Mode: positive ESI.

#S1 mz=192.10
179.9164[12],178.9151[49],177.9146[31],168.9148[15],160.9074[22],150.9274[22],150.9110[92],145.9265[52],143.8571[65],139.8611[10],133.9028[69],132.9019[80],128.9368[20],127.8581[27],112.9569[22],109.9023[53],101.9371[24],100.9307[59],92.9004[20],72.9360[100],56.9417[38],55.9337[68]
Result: Likely inorganic or metal-containing ion. A better scan would help confirm this. Eluted at 19.7 min.

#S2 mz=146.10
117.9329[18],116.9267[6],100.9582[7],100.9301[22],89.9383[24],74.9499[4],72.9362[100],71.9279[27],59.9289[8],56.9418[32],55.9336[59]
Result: Likely inorganic or metal-containing ion. Eluted at 19.7 min.

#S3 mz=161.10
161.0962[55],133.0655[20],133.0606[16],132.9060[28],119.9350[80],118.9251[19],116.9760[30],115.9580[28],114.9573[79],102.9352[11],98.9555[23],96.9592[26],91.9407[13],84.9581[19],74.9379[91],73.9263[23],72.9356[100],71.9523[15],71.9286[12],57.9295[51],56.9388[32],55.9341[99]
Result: Likely inorganic or metal-containing ion. Eluted at 19.7 min.

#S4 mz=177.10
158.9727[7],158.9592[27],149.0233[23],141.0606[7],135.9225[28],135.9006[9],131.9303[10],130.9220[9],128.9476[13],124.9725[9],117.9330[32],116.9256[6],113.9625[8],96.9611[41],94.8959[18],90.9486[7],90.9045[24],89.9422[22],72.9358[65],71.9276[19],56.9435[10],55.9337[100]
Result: Likely inorganic or metal-containing ion. Eluted at 19.8 min.

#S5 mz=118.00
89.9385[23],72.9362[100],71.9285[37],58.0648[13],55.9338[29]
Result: Likely inorganic or metal-containing ion. Eluted at 19.8 min.

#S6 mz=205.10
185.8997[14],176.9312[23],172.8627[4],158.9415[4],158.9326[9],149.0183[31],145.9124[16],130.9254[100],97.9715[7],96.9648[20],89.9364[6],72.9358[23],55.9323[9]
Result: Likely inorganic or metal-containing ion. A better scan would help confirm this. Eluted at 19.8 min.

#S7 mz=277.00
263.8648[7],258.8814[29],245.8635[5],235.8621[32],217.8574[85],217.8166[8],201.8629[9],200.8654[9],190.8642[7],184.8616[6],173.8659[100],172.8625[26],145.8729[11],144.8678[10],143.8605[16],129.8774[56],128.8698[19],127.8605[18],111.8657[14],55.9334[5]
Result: Likely inorganic or metal-containing ion. Eluted at 19.8 min.

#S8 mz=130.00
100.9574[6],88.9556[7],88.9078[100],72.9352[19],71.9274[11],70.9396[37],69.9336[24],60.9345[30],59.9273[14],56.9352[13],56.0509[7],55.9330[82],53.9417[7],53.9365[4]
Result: Likely inorganic or metal-containing ion. Eluted at 19.8 min.

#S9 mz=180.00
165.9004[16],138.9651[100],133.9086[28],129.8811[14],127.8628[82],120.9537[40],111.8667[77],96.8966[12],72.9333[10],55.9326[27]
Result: Likely inorganic or metal-containing ion. Eluted at 19.8 min.

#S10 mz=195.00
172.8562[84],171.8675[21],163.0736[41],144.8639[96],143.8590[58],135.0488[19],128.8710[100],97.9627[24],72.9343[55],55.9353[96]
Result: Likely inorganic or metal-containing ion. Eluted at 19.8 min.

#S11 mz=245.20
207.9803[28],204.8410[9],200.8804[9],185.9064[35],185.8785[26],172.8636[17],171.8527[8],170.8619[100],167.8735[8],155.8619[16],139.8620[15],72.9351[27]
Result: Likely inorganic or metal-containing ion. A better scan would help confirm this. Eluted at 19.8 min.

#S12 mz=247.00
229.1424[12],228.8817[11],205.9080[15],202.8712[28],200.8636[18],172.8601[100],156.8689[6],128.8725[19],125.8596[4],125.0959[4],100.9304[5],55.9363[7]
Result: Likely inorganic or metal-containing ion. Eluted at 19.8 min.

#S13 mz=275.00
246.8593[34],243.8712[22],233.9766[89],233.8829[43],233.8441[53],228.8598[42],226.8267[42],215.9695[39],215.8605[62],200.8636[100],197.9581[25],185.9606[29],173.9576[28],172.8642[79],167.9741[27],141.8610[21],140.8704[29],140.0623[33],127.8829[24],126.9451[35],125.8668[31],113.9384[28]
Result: Likely inorganic or metal-containing ion. A better scan would help confirm this. Eluted at 19.8 min.

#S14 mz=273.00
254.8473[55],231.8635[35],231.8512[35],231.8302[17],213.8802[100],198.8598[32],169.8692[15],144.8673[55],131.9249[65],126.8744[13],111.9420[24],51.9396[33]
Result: Likely inorganic or metal-containing ion. A better scan would help confirm this. Eluted at 19.8 min.

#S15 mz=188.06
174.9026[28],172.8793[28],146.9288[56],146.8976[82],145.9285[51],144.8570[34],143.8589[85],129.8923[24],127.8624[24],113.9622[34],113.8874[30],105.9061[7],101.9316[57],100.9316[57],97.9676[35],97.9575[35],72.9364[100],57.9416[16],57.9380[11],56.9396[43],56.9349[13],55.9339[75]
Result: Likely inorganic or metal-containing ion. Eluted at 19.8 min.

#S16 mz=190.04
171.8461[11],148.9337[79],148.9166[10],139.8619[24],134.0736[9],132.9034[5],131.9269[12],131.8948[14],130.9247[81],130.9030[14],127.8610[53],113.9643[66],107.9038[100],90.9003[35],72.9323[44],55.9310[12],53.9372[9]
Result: Likely inorganic or metal-containing ion. Eluted at 19.8 min.

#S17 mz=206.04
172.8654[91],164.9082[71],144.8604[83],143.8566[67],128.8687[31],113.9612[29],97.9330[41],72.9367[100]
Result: Likely inorganic or metal-containing ion. Eluted at 19.8 min.

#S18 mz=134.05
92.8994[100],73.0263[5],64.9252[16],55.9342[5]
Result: Likely inorganic or metal-containing ion. Eluted at 19.8 min.

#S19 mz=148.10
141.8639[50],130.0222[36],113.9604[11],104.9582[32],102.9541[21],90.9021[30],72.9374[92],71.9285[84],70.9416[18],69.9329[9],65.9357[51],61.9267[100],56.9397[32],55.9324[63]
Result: Likely inorganic or metal-containing ion. A better scan would help confirm this. Eluted at 19.8 min.

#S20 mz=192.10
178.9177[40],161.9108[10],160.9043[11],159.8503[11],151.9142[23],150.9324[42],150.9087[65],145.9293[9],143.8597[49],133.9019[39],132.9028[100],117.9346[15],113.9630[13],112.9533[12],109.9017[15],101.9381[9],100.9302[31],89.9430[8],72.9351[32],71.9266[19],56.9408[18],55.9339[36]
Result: Likely inorganic or metal-containing ion. A better scan would help confirm this. Eluted at 19.8 min.

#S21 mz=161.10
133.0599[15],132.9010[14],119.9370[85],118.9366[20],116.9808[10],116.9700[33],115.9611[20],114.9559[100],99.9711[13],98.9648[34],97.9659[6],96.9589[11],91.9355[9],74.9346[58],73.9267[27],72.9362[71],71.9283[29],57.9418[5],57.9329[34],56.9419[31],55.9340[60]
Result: Likely inorganic or metal-containing ion. Eluted at 19.8 min.

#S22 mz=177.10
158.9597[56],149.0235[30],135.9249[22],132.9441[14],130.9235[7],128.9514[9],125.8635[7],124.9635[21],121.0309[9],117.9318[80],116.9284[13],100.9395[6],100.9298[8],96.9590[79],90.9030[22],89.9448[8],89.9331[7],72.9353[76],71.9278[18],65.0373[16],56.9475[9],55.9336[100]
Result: Likely inorganic or metal-containing ion. Eluted at 19.8 min.

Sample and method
Sample origin: Mus musculus
Instrument: ABI Sciex 5600 TripleTOF
Material: serum
Treatment: none (chow diet)
Genotype: wild type
This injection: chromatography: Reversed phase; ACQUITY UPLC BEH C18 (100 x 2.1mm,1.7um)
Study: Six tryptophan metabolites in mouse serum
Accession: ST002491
